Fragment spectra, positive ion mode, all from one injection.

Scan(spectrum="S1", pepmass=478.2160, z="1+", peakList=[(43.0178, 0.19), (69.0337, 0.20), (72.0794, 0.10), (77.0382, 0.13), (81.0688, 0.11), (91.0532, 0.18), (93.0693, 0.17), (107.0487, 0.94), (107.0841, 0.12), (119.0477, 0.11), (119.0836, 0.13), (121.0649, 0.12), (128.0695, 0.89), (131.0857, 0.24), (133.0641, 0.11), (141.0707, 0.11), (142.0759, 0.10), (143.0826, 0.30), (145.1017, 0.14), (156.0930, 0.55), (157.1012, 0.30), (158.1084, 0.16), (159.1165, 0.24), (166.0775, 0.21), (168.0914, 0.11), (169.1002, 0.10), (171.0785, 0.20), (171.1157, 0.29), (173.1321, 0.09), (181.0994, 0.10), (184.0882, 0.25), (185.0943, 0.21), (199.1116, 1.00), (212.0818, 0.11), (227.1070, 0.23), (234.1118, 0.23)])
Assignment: Small ions: 173.1321 C13H17+, 159.1165 C12H15+, 157.1012 C12H13+, 145.1017 C11H13+, 141.0707 C11H9+, 131.0857 C10H11+, 121.0649 C8H9O+, 93.0693 C7H9+, 77.0382 C6H5+, 43.0178 C2H3O+. Candidate ion formulas, none certain: C19H38NNaO9P+ (100% of fragment height). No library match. Eluted at 6.4 min.

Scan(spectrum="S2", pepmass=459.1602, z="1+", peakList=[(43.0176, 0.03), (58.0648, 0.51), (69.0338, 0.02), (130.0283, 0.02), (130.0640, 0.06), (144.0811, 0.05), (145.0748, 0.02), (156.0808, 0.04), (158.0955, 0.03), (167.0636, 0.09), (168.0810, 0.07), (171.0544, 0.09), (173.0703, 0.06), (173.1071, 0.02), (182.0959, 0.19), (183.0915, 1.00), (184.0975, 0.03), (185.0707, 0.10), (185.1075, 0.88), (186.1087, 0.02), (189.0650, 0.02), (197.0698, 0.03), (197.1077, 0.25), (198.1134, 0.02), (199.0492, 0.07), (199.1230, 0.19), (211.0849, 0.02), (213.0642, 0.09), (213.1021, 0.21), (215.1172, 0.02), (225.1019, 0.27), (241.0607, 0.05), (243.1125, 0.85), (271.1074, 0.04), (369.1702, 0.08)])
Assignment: Small ions: 58.0648 C3H8N+. Candidate ion formulas, none certain: C19H27N2O11+ (93% of fragment height). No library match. Eluted at 6.4 min.

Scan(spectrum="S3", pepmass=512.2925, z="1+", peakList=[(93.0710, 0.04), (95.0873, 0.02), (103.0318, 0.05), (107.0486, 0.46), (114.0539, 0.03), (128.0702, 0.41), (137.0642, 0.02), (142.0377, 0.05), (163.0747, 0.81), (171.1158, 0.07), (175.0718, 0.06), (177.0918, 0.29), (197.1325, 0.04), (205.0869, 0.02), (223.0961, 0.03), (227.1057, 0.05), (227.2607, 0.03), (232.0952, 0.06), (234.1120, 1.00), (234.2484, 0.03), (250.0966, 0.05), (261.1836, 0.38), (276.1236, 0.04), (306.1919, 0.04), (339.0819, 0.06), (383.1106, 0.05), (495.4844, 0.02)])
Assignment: Candidate ion formulas, none certain: C29H42N3O3S+ (88% of fragment height). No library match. Eluted at 6.4 min.

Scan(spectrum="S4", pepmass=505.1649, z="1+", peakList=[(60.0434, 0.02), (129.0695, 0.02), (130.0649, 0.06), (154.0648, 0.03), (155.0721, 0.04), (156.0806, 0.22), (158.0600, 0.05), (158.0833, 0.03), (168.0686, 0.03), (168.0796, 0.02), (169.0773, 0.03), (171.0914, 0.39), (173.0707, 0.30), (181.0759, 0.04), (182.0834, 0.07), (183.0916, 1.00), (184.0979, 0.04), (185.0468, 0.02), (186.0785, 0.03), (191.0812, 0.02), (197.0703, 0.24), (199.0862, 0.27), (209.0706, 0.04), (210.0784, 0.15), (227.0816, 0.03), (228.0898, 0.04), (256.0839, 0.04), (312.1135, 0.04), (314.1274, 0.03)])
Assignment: Small ions: 171.0914 C11H11N2+, 156.0806 C11H10N+, 130.0649 C9H8N+. Candidate ion formulas, none certain: C20H29N2O13+ (94% of fragment height). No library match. Eluted at 6.4 min.

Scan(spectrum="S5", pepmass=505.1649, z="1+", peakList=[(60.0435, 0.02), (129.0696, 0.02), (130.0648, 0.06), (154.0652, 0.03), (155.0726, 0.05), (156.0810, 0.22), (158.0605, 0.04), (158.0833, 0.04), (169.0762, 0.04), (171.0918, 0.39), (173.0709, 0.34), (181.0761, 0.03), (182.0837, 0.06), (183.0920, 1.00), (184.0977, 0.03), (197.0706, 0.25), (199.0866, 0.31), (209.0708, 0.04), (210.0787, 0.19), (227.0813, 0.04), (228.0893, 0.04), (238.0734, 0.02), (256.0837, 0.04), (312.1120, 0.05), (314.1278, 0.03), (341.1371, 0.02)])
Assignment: Small ions: 156.0810 C11H10N+, 130.0648 C9H8N+. Candidate ion formulas, none certain: C20H29N2O13+ (97% of fragment height). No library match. Eluted at 6.4 min.

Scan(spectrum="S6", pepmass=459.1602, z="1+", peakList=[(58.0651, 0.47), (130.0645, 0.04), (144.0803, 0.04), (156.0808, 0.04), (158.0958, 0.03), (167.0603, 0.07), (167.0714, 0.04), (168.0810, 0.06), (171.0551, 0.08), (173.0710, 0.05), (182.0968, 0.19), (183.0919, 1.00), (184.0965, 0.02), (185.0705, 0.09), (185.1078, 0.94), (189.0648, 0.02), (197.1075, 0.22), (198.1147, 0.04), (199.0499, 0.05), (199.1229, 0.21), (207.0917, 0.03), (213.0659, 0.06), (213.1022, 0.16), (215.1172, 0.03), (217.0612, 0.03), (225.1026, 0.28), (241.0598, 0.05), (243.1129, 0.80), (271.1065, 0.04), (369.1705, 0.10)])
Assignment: Small ions: 58.0651 C3H8N+. Candidate ion formulas, none certain: C19H27N2O11+ (94% of fragment height). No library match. Eluted at 6.5 min.

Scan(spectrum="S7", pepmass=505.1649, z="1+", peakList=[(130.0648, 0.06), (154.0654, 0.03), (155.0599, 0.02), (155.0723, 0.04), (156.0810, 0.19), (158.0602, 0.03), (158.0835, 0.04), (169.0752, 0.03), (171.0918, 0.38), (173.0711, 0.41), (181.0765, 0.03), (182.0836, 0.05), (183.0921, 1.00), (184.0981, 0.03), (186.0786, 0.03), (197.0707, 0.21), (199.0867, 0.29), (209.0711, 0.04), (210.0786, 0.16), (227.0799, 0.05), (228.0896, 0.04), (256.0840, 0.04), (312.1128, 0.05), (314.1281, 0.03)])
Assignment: Small ions: 156.0810 C11H10N+, 130.0648 C9H8N+. Candidate ion formulas, none certain: C20H29N2O13+ (97% of fragment height). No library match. Eluted at 6.5 min.

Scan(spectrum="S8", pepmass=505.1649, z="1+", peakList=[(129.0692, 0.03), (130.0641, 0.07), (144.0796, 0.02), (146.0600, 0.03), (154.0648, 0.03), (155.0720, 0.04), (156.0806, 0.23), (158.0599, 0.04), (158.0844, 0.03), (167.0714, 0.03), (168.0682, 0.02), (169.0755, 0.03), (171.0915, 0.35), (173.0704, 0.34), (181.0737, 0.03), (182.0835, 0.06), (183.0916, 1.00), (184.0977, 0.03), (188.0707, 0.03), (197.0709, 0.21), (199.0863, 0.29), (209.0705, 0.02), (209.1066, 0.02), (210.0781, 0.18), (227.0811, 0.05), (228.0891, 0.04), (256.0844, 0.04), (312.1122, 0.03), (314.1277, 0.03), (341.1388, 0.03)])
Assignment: Small ions: 156.0806 C11H10N+. Candidate ion formulas, none certain: C20H29N2O13+ (97% of fragment height). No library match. Eluted at 6.5 min.

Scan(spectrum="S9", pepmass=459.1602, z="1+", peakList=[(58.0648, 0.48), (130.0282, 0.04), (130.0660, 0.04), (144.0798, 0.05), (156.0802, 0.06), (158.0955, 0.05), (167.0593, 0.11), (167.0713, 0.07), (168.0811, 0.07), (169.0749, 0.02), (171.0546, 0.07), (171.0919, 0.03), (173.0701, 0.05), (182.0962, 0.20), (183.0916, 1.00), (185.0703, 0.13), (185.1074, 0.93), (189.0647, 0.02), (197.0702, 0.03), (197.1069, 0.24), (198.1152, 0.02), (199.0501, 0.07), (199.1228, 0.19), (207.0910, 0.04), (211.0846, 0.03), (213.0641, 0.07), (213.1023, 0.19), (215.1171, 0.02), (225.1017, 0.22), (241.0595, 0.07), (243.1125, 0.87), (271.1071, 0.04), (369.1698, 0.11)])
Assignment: Small ions: 156.0802 C11H10N+, 58.0648 C3H8N+. Candidate ion formulas, none certain: C19H27N2O11+ (93% of fragment height). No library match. Eluted at 6.5 min.

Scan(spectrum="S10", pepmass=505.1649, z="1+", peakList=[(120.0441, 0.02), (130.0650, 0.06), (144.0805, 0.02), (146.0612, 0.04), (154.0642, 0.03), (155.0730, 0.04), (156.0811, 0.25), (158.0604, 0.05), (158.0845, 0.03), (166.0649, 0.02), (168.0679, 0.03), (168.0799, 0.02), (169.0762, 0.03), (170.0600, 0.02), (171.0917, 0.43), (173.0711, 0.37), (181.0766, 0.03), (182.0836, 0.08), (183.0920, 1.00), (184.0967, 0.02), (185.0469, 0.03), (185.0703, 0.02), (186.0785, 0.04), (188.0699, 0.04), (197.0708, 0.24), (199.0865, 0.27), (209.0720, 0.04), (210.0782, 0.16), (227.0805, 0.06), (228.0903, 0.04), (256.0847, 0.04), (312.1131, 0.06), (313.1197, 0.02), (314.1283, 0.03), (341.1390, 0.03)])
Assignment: Small ions: 156.0811 C11H10N+, 130.0650 C9H8N+. Candidate ion formulas, none certain: C20H29N2O13+ (94% of fragment height). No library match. Eluted at 6.5 min.

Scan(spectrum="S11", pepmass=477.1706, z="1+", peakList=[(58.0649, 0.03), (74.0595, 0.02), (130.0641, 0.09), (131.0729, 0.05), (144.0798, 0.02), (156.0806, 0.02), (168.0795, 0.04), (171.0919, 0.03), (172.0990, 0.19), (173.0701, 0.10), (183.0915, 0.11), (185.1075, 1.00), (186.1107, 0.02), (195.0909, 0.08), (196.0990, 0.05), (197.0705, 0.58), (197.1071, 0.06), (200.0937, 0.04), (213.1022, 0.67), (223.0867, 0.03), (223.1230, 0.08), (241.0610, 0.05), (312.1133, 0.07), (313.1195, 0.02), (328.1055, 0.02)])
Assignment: Candidate ion formulas, none certain: C19H29N2O12+ (96% of fragment height). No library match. Eluted at 6.5 min.

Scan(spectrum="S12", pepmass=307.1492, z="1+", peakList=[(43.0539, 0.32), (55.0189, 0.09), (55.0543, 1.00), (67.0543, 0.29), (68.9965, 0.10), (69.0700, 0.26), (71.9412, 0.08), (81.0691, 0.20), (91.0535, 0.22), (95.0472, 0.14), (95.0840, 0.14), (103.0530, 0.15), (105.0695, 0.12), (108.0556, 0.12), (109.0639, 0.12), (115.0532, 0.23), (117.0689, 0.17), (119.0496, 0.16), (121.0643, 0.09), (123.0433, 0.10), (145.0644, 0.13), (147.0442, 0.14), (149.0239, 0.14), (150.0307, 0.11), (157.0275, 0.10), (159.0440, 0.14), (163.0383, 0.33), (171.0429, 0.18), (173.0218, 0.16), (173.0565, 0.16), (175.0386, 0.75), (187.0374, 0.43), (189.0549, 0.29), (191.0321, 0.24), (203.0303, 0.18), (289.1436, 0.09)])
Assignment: Tentative composition C15H24NaO5+. This spectrum alone may not be enough to confirm it. Confidence 0.66. Eluted at 6.5 min.
Assigned peaks: 43.0539: C3H7+; 55.0189: C3H3O+; 55.0543: C4H7+; 67.0543: C5H7+; 68.9965: C3HO2+; 69.0700: C5H9+; 81.0691: C6H9+; 91.0535: C7H7+; 95.0472: C4H8NaO+; 103.0530: C8H7+; 105.0695: C8H9+; 109.0639: C7H9O+ (C8H15NaO4 lost); 115.0532: C9H7+ (C6H17NaO5 lost); 117.0689: C9H9+ (C6H15NaO5 lost); 119.0496: C8H7O+ (C7H17NaO4 lost); 121.0643: C8H9O+ (C7H15NaO4 lost); 123.0433: C7H7O2+ (C8H17NaO3 lost); 145.0644: C10H9O+ (C5H15NaO4 lost); 147.0442: C9H7O2+ (C6H17NaO3 lost); 149.0239: C8H5O3+ (C7H19NaO2 lost); 150.0307: C8H6O3+•; 159.0440: C10H7O2+ (C5H17NaO3 lost); 163.0383: C9H7O3+ (C6H17NaO2 lost); 173.0565: C9H10NaO2+ (C6H14O3 lost); 191.0321: C8H8NaO4+ (C7H16O lost)

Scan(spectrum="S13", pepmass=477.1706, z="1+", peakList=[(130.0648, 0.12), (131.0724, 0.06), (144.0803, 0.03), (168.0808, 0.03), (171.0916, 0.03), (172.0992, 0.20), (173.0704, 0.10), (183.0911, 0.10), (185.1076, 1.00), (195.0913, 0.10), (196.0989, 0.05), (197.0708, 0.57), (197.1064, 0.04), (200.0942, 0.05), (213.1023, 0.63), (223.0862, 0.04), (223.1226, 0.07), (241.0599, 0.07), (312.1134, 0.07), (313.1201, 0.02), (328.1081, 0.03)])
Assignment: Small ions: 130.0648 C9H8N+. Candidate ion formulas, none certain: C19H29N2O12+ (94% of fragment height). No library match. Eluted at 6.6 min.

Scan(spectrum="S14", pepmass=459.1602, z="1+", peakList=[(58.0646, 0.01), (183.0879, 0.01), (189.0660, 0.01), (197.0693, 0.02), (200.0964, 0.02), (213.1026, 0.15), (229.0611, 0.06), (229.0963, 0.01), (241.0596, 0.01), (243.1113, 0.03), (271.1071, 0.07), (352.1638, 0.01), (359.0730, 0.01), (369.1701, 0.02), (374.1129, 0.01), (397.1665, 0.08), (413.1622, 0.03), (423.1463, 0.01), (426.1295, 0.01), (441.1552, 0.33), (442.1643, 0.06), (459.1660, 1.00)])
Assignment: Likely metal adduct ion. Confidence 0.56. Eluted at 6.6 min.

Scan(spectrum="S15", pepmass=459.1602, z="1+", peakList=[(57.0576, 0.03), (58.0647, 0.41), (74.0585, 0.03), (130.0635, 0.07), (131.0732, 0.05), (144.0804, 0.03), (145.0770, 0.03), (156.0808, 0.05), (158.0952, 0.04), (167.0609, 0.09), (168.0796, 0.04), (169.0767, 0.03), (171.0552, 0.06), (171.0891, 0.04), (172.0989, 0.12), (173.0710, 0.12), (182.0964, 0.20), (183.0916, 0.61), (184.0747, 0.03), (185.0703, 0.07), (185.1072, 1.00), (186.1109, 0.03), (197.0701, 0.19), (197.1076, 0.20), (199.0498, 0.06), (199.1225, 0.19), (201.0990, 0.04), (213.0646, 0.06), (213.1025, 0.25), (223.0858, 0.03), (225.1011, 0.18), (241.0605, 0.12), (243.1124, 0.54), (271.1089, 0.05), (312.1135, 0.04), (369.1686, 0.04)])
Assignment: Small ions: 156.0808 C11H10N+, 58.0647 C3H8N+. Candidate ion formulas, none certain: C19H27N2O11+ (97% of fragment height). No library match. Eluted at 6.6 min.

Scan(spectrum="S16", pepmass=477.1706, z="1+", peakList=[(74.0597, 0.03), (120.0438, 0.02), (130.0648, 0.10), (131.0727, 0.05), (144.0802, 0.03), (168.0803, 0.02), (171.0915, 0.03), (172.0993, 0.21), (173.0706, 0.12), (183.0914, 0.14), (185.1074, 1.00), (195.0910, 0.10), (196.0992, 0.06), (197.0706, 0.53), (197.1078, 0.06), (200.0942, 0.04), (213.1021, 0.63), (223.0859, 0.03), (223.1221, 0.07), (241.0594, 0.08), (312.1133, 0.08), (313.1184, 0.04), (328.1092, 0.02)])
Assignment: Small ions: 130.0648 C9H8N+. Candidate ion formulas, none certain: C19H29N2O12+ (96% of fragment height). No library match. Eluted at 6.6 min.

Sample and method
Organism or sample type: Penicillium atrosanguineum
Acquired on: 6545 Q-TOF LC/MS
Preparation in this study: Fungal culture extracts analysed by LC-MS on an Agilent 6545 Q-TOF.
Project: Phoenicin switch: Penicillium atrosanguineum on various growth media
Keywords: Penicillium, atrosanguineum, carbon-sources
